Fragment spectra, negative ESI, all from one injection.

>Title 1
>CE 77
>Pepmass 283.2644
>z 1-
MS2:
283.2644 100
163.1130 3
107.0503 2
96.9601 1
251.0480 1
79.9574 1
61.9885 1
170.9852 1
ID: Ion formula C18H35O2-; adduct and structure open. This scan alone may not settle the call. Eluted at 0.6 min.

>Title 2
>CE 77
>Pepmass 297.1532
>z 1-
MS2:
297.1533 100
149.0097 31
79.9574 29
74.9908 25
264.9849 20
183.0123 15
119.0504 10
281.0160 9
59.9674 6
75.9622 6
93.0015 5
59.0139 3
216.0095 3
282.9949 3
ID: C16H25O3S-; most likely C16H26O3S as [M-H]-. No structure assigned. Class: Benzene and substituted derivatives. This scan alone may not settle the call. The spectrum may be mixed. Eluted at 0.6 min.
Chance of each structure for C16H26O3S [M-H]-: 4-decan-3-ylbenzenesulfonic acid, CCCCCCCC(CC)c1ccc(S(=O)(=O)O)cc1, p=0.23; 4-decan-5-ylbenzenesulfonic acid, CCCCCC(CCCC)c1ccc(S(=O)(=O)O)cc1, p=0.12; C10-LAS, CCCCCCC(CCC)c1ccc(S(=O)(=O)O)cc1, p=0.09; 4-decan-2-ylbenzenesulfonic acid, CCCCCCCCC(C)c1ccc(S(=O)(=O)O)cc1, p=0.08; other, p=0.48

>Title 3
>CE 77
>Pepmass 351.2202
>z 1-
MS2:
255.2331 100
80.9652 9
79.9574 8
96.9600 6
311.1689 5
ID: Best ion formula, uncertain: C17H35O5S-. Another ion of the same compound would help confirm this. Eluted at 0.6 min.

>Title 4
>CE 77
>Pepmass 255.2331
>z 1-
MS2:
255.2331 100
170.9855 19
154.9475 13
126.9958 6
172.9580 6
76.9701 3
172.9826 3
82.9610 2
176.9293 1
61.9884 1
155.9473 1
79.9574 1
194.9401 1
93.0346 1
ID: C16H31O2-; most likely C16H32O2 as [M-H]-. No structure assigned. Eluted at 0.6 min.

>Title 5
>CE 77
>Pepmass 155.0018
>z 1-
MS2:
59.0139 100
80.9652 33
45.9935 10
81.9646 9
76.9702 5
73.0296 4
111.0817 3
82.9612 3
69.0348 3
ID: Tentative formulas, best first: C3H7O5S- (score 0.88, explains 52%). The first would be C3H8O5S as [M-H]-. Fragments with one fitting formula: 59.0139 C2H3O2-. Eluted at 0.8 min.

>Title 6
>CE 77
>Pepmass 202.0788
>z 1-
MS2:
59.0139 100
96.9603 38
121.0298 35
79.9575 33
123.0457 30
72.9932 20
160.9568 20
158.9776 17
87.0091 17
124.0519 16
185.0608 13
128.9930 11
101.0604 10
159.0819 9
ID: Fragments with one fitting formula: 124.0519 C5H6N3O-. Eluted at 0.7 min.

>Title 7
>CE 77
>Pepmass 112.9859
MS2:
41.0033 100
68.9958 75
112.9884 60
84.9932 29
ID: Neutral losses: CO2 to 68.9958. Fragments with one fitting formula: 41.0033 C2HO-. Eluted at 0.8 min.

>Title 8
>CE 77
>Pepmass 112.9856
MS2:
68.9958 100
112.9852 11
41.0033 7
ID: [M-H]- of C2HF3O2, probably Trifluoroacetic acid, O=C(O)C(F)(F)F. Class: Carboxylic acids and derivatives. Eluted at 0.5 min.
Chance of each structure for C2HF3O2 [M-H]-: Trifluoroacetic acid, O=C(O)C(F)(F)F, p=0.82; other, p=0.18

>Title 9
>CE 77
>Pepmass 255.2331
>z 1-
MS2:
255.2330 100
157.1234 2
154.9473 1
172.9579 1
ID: Best ion formula, uncertain: C16H31O2-. Class: Fatty Acyls. Eluted at 0.8 min.

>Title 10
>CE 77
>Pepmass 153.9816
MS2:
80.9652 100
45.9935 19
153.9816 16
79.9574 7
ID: [M-H]- of C2H5NO5S, probably 2-nitroethanesulfonic acid, O=[N+]([O-])CCS(=O)(=O)O. Class: Organic sulfonic acids and derivatives. Eluted at 0.7 min.
Chance of each structure for C2H5NO5S [M-H]-: 2-nitroethanesulfonic acid, O=[N+]([O-])CCS(=O)(=O)O, p=0.80; other, p=0.20

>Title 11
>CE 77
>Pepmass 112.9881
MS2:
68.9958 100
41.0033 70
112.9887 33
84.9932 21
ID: C4HO4-; most likely C4H2O4 as [M-H]-. No structure assigned. Eluted at 0.6 min.

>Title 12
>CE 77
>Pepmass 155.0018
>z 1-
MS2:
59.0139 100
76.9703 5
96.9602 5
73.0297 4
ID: Best ion formula, uncertain: C3H7O5S-. This spectrum alone may not be enough to confirm it. Eluted at 0.6 min.
Chance of each structure for C3H8O5S [M-H]-: LLQ, O=S(=O)(O)CC(O)CO, p=0.45; 2,2-dihydroxypropane-1-sulfonic acid, CC(O)(O)CS(=O)(=O)O, p=0.03; other, p=0.52

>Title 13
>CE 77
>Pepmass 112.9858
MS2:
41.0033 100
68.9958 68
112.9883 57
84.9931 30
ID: Neutral losses: CO2 to 68.9958. Fragments with one fitting formula: 41.0033 C2HO-. Eluted at 0.7 min.

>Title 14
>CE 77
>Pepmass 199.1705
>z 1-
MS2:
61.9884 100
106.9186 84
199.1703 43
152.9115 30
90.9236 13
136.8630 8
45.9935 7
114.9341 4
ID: Best ion formula, uncertain: C12H23O2-. Some main peaks are unassigned, so the spectrum may be mixed. Eluted at 0.8 min.

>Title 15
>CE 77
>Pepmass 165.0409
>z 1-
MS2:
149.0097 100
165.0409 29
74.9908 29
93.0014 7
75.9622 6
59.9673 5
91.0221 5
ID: Tentative formulas, best first: C6H13OS2- (score 0.41, explains 80%). Eluted at 0.6 min.

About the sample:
Organism: Mus musculus
Mass spectrometer: Thermo orbitrap exploris 240
Study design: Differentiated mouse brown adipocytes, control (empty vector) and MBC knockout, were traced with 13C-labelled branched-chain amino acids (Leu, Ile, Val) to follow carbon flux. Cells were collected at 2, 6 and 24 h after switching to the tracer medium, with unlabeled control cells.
Genotype: control (empty vector)
Material: differentiated brown adipocytes
Treatment: unlabeled BCAA
This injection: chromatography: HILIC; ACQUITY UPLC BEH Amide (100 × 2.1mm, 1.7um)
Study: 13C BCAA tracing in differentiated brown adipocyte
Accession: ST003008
